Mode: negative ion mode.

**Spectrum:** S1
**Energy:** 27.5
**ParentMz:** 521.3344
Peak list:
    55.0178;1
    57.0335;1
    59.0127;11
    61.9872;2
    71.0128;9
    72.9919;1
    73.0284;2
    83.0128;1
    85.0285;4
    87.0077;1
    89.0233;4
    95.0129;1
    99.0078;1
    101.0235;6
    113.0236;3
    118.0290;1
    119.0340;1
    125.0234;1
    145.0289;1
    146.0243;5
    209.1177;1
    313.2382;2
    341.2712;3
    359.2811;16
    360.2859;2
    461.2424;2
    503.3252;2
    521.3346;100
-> Neutral losses: H2O to 503.3252, C6H10O5 to 359.2811, C6H12O6 to 341.2712. Candidate ion formulas, none certain: C27H45N4O6- (89% of fragment height). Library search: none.

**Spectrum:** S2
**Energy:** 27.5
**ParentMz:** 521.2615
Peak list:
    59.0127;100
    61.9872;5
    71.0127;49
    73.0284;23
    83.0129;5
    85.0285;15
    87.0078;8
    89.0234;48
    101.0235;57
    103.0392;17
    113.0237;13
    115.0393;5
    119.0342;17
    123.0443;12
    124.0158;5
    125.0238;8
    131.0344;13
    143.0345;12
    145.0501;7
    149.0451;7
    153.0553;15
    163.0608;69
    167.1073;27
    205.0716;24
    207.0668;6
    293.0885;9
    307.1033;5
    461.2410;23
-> Neutral losses: C2H4O2 to 461.2410. Candidate ion formulas, none certain: C25H37N4O8- (93% of fragment height). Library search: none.

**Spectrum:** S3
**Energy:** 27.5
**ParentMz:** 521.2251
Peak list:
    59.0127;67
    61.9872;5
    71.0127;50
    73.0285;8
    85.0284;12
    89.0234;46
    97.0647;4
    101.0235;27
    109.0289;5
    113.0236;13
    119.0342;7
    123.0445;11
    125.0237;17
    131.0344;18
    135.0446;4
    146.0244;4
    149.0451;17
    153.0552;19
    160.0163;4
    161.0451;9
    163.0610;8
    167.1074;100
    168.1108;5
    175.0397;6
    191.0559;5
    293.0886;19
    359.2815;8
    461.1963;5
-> Candidate ion formulas, none certain: C24H33N4O9- (94% of fragment height). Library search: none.

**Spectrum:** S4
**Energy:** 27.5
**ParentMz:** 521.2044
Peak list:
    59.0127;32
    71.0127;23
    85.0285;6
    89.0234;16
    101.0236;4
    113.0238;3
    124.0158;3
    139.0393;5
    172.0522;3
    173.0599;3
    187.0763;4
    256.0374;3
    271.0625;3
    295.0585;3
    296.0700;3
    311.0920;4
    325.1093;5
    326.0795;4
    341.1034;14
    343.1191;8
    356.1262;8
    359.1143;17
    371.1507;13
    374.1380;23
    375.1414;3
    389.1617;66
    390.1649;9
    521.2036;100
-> [M-H]- of C26H34O11; a weak lead is COc1cc2c(cc1O)C(c1cc(OC)c(O)c(OC)c1)C(COC1OCC(O)C(O)C1O)C(CO)C2 or something close to it. Confidence 0.50.
Assigned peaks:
- 113.0238 C5H5O3-
- 187.0763 C12H11O2-
- 271.0625 C15H11O5-
- 325.1093 C19H17O5-
- 341.1034 C19H17O6-
- 343.1191 C19H19O6-
- 356.1262 C20H20O6-•
- 359.1143 C19H19O7-
- 371.1507 C21H23O6-
- 374.1380 C20H22O7-•
- 389.1617 C21H25O7-
- 521.2036 C26H33O11- precursor

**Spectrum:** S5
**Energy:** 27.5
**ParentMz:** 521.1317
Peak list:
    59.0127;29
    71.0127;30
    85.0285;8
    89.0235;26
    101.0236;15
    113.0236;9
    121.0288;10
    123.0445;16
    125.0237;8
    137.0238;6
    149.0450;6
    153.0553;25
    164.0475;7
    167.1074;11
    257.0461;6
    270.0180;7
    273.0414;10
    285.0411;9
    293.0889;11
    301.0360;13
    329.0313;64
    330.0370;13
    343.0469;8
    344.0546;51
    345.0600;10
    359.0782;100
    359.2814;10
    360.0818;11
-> Ion formula probably C24H25O13-. Confidence 0.80.
Assigned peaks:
- 121.0288 C7H5O2-
- 123.0445 C7H7O2-
- 125.0237 C6H5O3-
- 137.0238 C7H5O3-
- 149.0450 C5H9O5-
- 153.0553 C8H9O3-
- 167.1074 C10H15O2-
- 257.0461 C14H9O5-
- 273.0414 C14H9O6-
- 285.0411 C15H9O6-
- 293.0889 C11H17O9-
- 301.0360 C15H9O7-
- 329.0313 C16H9O8-
- 343.0469 C17H11O8-
- 344.0546 C17H12O8-•
- 359.0782 C18H15O8-

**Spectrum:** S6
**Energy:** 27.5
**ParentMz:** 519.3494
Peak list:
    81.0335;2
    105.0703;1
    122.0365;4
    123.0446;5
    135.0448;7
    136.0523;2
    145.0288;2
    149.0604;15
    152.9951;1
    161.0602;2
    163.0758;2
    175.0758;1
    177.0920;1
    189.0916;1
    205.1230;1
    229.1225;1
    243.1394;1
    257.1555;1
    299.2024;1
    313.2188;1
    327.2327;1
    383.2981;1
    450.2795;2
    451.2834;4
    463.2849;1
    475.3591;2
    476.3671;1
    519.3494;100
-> Neutral losses: CO2 to 475.3591. By mass alone: 122.0365 C5H4N3O-. No formula scored well. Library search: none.

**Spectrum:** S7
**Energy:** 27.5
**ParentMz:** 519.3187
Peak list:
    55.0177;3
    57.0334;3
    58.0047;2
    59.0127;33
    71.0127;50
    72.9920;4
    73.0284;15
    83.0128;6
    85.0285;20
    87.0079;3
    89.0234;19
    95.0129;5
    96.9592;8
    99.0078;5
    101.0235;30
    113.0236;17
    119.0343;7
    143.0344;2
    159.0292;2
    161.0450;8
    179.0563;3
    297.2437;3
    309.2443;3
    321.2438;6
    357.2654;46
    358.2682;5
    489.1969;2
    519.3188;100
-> Neutral losses: C6H10O5 to 357.2654. Candidate ion formulas, none certain: C27H43N4O6- (90% of fragment height). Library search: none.

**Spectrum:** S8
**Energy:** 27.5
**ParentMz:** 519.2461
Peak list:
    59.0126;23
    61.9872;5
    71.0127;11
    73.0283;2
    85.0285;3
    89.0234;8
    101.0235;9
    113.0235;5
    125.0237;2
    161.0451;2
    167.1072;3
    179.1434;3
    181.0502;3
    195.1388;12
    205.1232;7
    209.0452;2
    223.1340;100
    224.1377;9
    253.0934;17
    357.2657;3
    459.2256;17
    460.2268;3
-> Neutral losses: C2H4O2 to 459.2256. Candidate ion formulas, none certain: C25H35N4O8- (93% of fragment height). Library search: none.

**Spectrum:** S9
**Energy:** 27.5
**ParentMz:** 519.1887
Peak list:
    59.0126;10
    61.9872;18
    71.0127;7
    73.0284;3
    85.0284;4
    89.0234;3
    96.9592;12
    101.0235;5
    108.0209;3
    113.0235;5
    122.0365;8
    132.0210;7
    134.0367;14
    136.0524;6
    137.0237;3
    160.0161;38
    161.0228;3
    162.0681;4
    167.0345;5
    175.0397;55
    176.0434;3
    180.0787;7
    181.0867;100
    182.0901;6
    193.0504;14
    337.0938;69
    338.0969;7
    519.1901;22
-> By mass alone: 122.0365 C5H4N3O-. Candidate ion formulas, none certain: C27H27N4O7- (83% of fragment height). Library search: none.

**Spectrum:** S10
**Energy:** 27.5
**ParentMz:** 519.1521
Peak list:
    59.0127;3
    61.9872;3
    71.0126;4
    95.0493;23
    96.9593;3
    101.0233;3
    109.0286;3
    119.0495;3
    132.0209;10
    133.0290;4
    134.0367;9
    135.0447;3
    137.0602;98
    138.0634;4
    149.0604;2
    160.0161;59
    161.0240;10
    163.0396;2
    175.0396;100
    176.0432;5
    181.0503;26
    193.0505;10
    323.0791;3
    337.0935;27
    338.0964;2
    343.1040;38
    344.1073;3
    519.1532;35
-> Candidate ion formulas, none certain: C26H23N4O8- (92% of fragment height). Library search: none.

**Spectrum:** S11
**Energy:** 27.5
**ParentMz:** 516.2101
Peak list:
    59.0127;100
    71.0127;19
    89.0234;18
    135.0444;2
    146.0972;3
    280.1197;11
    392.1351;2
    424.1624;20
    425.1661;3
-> No formula scored well. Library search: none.

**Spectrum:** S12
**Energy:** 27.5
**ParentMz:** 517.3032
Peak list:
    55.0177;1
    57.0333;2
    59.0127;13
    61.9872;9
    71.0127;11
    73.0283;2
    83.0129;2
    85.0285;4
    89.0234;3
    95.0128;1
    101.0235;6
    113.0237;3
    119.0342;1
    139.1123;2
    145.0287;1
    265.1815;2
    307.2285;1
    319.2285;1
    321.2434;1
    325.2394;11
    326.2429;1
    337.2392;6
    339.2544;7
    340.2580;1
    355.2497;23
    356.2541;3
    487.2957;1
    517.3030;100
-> Composition C26H45O10-; not identified further.

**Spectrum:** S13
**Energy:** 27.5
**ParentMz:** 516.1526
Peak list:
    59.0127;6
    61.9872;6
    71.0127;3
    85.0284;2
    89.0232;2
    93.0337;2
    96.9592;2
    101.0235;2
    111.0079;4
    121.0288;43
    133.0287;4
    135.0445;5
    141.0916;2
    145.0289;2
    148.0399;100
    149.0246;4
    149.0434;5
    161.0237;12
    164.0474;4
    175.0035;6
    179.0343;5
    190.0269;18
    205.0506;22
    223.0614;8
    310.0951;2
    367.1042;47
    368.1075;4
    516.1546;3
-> Ion formula probably C25H26NO11-. Confidence 0.68.
Assigned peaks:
- 135.0445 C8H7O2-
- 148.0399 C8H6NO2-
- 149.0246 C8H5O3-
- 190.0269 C10H6O4-•
- 205.0506 C11H9O4-
- 223.0614 C11H11O5-
- 367.1042 C17H19O9-
- 516.1546 C25H26NO11- precursor

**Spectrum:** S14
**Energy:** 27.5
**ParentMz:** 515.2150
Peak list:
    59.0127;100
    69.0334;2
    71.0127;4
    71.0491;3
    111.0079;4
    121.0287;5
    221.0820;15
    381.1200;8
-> Candidate ion formulas, none certain: C25H31N4O8- (94% of fragment height). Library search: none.

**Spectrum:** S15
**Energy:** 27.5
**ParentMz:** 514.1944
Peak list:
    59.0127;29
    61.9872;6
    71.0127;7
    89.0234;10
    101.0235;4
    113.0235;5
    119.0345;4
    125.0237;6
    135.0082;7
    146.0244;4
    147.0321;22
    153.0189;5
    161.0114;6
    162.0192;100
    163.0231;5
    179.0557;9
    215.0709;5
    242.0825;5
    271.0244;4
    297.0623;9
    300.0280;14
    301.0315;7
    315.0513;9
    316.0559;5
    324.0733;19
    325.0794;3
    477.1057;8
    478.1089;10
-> No formula scored well. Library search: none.

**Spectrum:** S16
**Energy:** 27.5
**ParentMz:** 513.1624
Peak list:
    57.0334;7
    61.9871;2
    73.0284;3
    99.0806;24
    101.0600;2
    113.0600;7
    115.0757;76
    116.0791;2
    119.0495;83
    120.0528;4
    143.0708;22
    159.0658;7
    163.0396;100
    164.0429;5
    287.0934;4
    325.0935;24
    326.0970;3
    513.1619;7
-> Candidate ion formulas, none certain: C24H25N4O9- (84% of fragment height). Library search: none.

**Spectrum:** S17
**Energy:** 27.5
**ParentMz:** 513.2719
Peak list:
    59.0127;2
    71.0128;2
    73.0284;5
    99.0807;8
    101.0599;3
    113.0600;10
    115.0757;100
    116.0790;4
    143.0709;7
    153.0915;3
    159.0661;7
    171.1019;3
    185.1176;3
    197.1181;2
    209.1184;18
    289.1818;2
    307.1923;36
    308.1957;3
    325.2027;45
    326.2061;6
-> Candidate ion formulas, none certain: C27H37N4O6- (93% of fragment height). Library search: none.

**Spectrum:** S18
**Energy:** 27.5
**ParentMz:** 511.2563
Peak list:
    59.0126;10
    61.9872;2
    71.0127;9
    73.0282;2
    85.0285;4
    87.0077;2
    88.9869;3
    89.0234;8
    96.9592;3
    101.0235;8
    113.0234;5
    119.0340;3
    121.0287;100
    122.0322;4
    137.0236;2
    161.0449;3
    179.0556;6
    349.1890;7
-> Candidate ion formulas, none certain: C27H35N4O6- (83% of fragment height). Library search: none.

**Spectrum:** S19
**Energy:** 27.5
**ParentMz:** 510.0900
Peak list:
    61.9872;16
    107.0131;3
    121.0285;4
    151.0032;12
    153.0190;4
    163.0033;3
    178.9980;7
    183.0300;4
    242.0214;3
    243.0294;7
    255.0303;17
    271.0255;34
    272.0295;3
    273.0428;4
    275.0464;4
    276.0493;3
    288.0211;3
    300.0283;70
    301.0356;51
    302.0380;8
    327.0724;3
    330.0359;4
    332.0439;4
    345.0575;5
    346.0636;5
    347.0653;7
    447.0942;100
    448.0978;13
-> Ion formula probably C21H20NO14-. Confidence 0.58.
Assigned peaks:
- 183.0300 C8H7O5-
- 300.0283 C15H8O7-•
- 301.0356 C15H9O7-

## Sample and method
Species named by the depositors: Macadamia ternifolia
MS platform: Q Exactive
Study: Reference metabolome of Macadamia ternifolia, several tissues, redundant spectra removed
